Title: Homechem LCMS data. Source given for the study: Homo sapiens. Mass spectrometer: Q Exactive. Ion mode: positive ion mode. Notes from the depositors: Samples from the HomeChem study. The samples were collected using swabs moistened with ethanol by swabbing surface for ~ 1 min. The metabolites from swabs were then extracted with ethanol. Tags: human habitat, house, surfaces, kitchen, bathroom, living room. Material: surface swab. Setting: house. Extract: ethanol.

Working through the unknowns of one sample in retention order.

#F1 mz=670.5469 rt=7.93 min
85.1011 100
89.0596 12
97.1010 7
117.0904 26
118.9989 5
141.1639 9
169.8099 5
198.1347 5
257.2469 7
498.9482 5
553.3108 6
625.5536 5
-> Ion C35H76NO10+, likely [M+NH4]+ of C35H72O10; structure open. This scan alone may not settle the call.
Annotated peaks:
  85.1011: C6H13+
  97.1010: C7H13+
  117.0904: C6H13O2+
  141.1639: C10H21+
  257.2469: C16H33O2+

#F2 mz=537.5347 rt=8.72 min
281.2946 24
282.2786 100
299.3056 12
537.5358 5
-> Likely N-[2-(hexadecanoylamino)ethyl]hexadecanamide, CCCCCCCCCCCCCCCC(=O)NCCNC(=O)CCCCCCCCCCCCCCC or a close isomer (C34H68N2O2, [M+H]+). Likely class: Fatty Acyls.
Annotated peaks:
  281.2946: C18H37N2+
  282.2786: C18H36NO+
  299.3056: C18H39N2O+
  537.5358: C34H69N2O2+ (precursor)
Chance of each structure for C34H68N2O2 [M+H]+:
  N-[2-(hexadecanoylamino)ethyl]hexadecanamide, CCCCCCCCCCCCCCCC(=O)NCCNC(=O)CCCCCCCCCCCCCCC (0.73)
  2-hexyl-N-[2-(2-hexyldecanoylamino)ethyl]decanamide, CCCCCCCCC(CCCCCC)C(=O)NCCNC(=O)C(CCCCCC)CCCCCCCC (0.04)
  other (0.23)

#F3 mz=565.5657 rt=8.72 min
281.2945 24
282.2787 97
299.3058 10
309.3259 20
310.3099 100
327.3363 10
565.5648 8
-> Likely N-[2-(hexadecanoylamino)ethyl]octadecanamide, CCCCCCCCCCCCCCCCCC(=O)NCCNC(=O)CCCCCCCCCCCCCCC or a close isomer (C36H72N2O2, [M+H]+).
Annotated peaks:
  281.2945: C18H37N2+
  282.2787: C18H36NO+
  299.3058: C18H39N2O+
  309.3259: C20H41N2+
  310.3099: C20H40NO+
  327.3363: C20H43N2O+
  565.5648: C36H73N2O2+ (precursor)
Chance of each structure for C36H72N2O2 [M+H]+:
  N-[2-(hexadecanoylamino)ethyl]octadecanamide, CCCCCCCCCCCCCCCCCC(=O)NCCNC(=O)CCCCCCCCCCCCCCC (0.73)
  other (0.27)

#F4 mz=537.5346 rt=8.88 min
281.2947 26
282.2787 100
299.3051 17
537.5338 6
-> Likely N-[2-(hexadecanoylamino)ethyl]hexadecanamide, CCCCCCCCCCCCCCCC(=O)NCCNC(=O)CCCCCCCCCCCCCCC or a close isomer (C34H68N2O2, [M+H]+). Likely class: Fatty Acyls.
Annotated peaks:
  281.2947: C18H37N2+
  282.2787: C18H36NO+
  299.3051: C18H39N2O+
  537.5338: C34H69N2O2+ (precursor)
Chance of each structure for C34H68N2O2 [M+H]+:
  N-[2-(hexadecanoylamino)ethyl]hexadecanamide, CCCCCCCCCCCCCCCC(=O)NCCNC(=O)CCCCCCCCCCCCCCC (0.73)
  2-hexyl-N-[2-(2-hexyldecanoylamino)ethyl]decanamide, CCCCCCCCC(CCCCCC)C(=O)NCCNC(=O)C(CCCCCC)CCCCCCCC (0.04)
  other (0.23)

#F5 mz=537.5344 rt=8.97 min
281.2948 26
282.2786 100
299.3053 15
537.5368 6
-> Likely N-[2-(hexadecanoylamino)ethyl]hexadecanamide, CCCCCCCCCCCCCCCC(=O)NCCNC(=O)CCCCCCCCCCCCCCC or a close isomer (C34H68N2O2, [M+H]+).
Annotated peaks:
  281.2948: C18H37N2+
  282.2786: C18H36NO+
  299.3053: C18H39N2O+
  537.5368: C34H69N2O2+ (precursor)
Chance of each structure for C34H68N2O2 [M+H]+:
  N-[2-(hexadecanoylamino)ethyl]hexadecanamide, CCCCCCCCCCCCCCCC(=O)NCCNC(=O)CCCCCCCCCCCCCCC (0.73)
  2-hexyl-N-[2-(2-hexyldecanoylamino)ethyl]decanamide, CCCCCCCCC(CCCCCC)C(=O)NCCNC(=O)C(CCCCCC)CCCCCCCC (0.04)
  other (0.23)

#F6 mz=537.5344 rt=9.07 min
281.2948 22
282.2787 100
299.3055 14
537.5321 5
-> Likely N-[2-(hexadecanoylamino)ethyl]hexadecanamide, CCCCCCCCCCCCCCCC(=O)NCCNC(=O)CCCCCCCCCCCCCCC or a close isomer (C34H68N2O2, [M+H]+).
Annotated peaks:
  281.2948: C18H37N2+
  282.2787: C18H36NO+
  299.3055: C18H39N2O+
  537.5321: C34H69N2O2+ (precursor)
Chance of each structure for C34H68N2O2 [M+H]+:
  N-[2-(hexadecanoylamino)ethyl]hexadecanamide, CCCCCCCCCCCCCCCC(=O)NCCNC(=O)CCCCCCCCCCCCCCC (0.73)
  2-hexyl-N-[2-(2-hexyldecanoylamino)ethyl]decanamide, CCCCCCCCC(CCCCCC)C(=O)NCCNC(=O)C(CCCCCC)CCCCCCCC (0.04)
  other (0.23)

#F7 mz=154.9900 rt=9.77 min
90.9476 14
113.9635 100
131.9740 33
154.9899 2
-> Likely inorganic or metal-containing ion.

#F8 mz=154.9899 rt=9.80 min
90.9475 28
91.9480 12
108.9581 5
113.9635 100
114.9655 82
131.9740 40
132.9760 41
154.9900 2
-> Likely inorganic or metal-containing ion.

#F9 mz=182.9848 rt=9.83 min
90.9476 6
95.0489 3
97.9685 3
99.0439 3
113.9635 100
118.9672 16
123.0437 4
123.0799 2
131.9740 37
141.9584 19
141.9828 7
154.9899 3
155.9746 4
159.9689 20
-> Likely inorganic or metal-containing ion.

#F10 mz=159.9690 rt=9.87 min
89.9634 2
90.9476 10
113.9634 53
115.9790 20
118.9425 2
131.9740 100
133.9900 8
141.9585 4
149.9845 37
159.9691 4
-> Likely inorganic or metal-containing ion.

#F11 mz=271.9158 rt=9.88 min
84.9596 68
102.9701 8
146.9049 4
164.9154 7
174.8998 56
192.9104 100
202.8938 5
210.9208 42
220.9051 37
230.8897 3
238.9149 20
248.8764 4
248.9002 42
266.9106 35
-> Likely inorganic or metal-containing ion.

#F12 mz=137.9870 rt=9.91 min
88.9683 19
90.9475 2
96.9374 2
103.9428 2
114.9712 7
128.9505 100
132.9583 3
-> Likely inorganic or metal-containing ion.

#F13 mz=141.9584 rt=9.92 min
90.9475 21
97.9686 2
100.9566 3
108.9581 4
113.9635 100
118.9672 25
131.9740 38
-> Likely inorganic or metal-containing ion.

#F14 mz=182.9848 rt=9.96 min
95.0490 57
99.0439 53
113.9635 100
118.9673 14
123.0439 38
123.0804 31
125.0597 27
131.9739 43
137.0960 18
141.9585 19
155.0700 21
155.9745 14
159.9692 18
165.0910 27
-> Likely iron adduct ion: FeC5H7N2O2+. This scan alone may not settle the call.

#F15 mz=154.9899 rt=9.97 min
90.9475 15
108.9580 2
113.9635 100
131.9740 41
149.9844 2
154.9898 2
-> Likely inorganic or metal-containing ion.

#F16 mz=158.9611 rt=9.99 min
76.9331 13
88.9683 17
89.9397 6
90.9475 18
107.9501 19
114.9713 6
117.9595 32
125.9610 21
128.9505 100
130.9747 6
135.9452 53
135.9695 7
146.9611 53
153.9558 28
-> Likely inorganic or metal-containing ion.

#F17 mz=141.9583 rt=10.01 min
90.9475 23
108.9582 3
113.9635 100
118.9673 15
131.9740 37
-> Likely inorganic or metal-containing ion.
